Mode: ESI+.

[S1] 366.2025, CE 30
strong (>30%): 70.065 [C4H8N+] 84.081 [C5H10N+] 86.097 [C5H12N+] 136.076 [C8H10NO+] 249.160 [C14H21N2O2+] 277.155 [C15H21N2O3+ loss of C3H7NO2]
medium (5-30%): 72.081 [C4H10N+] 84.045 [C4H6NO+] 110.071 [C5H8N3+] 116.071 [C5H10NO2+] 120.081 [C8H10N+] 129.102 [C6H13N2O+] 130.086 [C6H12NO2+] 148.112 [C10H14N+] 201.123 [C9H17N2O3+] 203.139 [C9H19N2O3+] 249.125 277.119 [C14H17N2O4+ loss of C4H11NO]
Result: [M+H]+ of C18H27N3O5; a weak lead is Tyr-Ile-Ala, CCC(C)C(NC(=O)C(N)Cc1ccc(O)cc1)C(=O)NC(C)C(=O)O or something close to it. Retention 5.4 min.

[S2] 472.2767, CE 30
strong (>30%): 70.065 [C4H8N+] 84.081 [C5H10N+] 86.097 [C5H12N+] 166.062 [C7H8N3O2+]
medium (5-30%): 72.081 [C4H10N+] 84.045 [C4H6NO+] 110.071 [C5H8N3+] 116.071 [C5H10NO2+] 129.102 [C6H13N2O+] 130.087 [C6H12NO2+] 147.113 [C6H15N2O2+] 175.120 [C6H15N4O2+] 185.166 [C10H21N2O+] 187.108 [C8H15N2O3+] 199.181 [C11H23N2O+] 203.103 [C8H15N2O4+] 341.127 349.188 [C19H27NO5+•]
Result: Ion C21H38N5O7+, likely [M+H]+ of C21H37N5O7; structure open. Class: Polypeptides. This scan alone may not settle the call. The spectrum may be mixed. Retention 5.4 min.

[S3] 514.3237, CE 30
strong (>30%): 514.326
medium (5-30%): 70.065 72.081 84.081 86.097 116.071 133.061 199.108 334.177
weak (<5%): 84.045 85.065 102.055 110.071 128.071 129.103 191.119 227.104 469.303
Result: Mass differences fit CH3NO to 469.303. By mass alone: 129.103 C6H13N2O+, 128.071 C6H10NO2+, 116.071 C5H10NO2+, 110.071 C5H8N3+, 102.055 C4H8NO2+, 86.097 C5H12N+, 85.065 C5H9O+, 84.081 C5H10N+, 84.045 C4H6NO+, 72.081 C4H10N+, 70.065 C4H8N+. Often a marker: 110.071 (histidine immonium), 86.097 (leucine or isoleucine immonium), 84.081 (lysine or pipecolate immonium); isomers are possible. Formula candidates: C24H44N5O7+ (score 0.30, explains 97%). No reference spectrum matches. Retention 5.4 min.

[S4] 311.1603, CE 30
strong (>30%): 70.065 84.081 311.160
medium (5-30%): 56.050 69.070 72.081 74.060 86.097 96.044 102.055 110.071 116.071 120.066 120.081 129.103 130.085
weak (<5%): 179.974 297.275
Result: Formula candidates: C15H23N2O5+ (score 0.83, explains 80%). Top candidate: [M+H]+ of C15H22N2O5. Under C15H23N2O5+: main product ions: 129.103 C6H13N2O+, 120.081 C8H10N+, 120.066 C4H10NO3+, 116.071 C5H10NO2+, 102.055 C4H8NO2+, 96.044 C5H6NO+, 86.097 C5H12N+, 84.081 C5H10N+, 74.060 C3H8NO+, 72.081 C4H10N+, 70.065 C4H8N+, 69.070 C5H9+, 56.050 C3H6N+. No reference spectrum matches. Retention 5.5 min.

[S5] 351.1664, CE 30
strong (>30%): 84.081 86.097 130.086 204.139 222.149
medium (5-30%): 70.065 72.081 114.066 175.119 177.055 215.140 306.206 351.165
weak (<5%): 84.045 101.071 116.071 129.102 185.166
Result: Formula candidates: C16H23N4O5+ (score 0.64, explains 93%). Top candidate: [M+H]+ of C16H22N4O5. Under C16H23N4O5+: assigned ions: 222.149 C13H20NO2+, 215.140 C10H19N2O3+, 204.139 C13H18NO+, 177.055 C10H9O3+, 175.119 C6H15N4O2+, 130.086 C6H12NO2+, 129.102 C6H13N2O+, 116.071 C5H10NO2+, 114.066 C4H8N3O+, 101.071 C4H9N2O+, 86.097 C5H12N+, 84.081 C5H10N+, 84.045 C4H6NO+, 72.081 C4H10N+, 70.065 C4H8N+. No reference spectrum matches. The spectrum may be mixed. Retention 5.5 min.

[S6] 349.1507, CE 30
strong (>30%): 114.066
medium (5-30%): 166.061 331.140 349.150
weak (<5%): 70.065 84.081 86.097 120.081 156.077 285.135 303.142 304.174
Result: Formula candidates: C16H21N4O5+ (score 0.90, explains 92%). Top candidate: [M+H]+ of C16H20N4O5. Under C16H21N4O5+: fragment formulas: 331.140 C16H19N4O4+, 166.061 C7H8N3O2+, 114.066 C4H8N3O+. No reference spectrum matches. Retention 5.5 min.

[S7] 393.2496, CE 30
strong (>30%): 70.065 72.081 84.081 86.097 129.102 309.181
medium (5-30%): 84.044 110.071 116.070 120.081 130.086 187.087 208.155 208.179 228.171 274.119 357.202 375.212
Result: By mass alone: 130.086 C6H12NO2+, 129.102 C6H13N2O+, 120.081 C8H10N+, 116.070 C5H10NO2+, 110.071 C5H8N3+, 86.097 C5H12N+, 84.081 C5H10N+, 84.044 C4H6NO+, 72.081 C4H10N+, 70.065 C4H8N+. Often a marker: 110.071 (histidine immonium), 86.097 (leucine or isoleucine immonium), 84.081 (lysine or pipecolate immonium); isomers are possible. Formula candidates: C20H33N4O4+ (score 0.49, explains 84%). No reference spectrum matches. The spectrum may be mixed. Retention 5.5 min.

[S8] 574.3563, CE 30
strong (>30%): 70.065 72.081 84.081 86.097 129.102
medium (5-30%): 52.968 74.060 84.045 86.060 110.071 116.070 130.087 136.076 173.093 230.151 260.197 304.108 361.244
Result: By mass alone: 173.093 C7H13N2O3+, 136.076 C8H10NO+, 130.087 C6H12NO2+, 129.102 C6H13N2O+, 116.070 C5H10NO2+, 110.071 C5H8N3+, 86.097 C5H12N+, 86.060 C4H8NO+, 84.081 C5H10N+, 84.045 C4H6NO+, 74.060 C3H8NO+, 72.081 C4H10N+, 70.065 C4H8N+. Often a marker: 136.076 (tyrosine immonium), 110.071 (histidine immonium), 86.097 (leucine or isoleucine immonium); isomers are possible. Formula: undetermined. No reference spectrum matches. Retention 5.5 min.

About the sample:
MS platform: Thermo Q Exactive Orbitrap
Preparation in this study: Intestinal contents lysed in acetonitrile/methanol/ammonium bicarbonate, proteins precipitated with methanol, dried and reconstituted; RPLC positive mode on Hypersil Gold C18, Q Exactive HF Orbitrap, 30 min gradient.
Run type: pooled QC
Sample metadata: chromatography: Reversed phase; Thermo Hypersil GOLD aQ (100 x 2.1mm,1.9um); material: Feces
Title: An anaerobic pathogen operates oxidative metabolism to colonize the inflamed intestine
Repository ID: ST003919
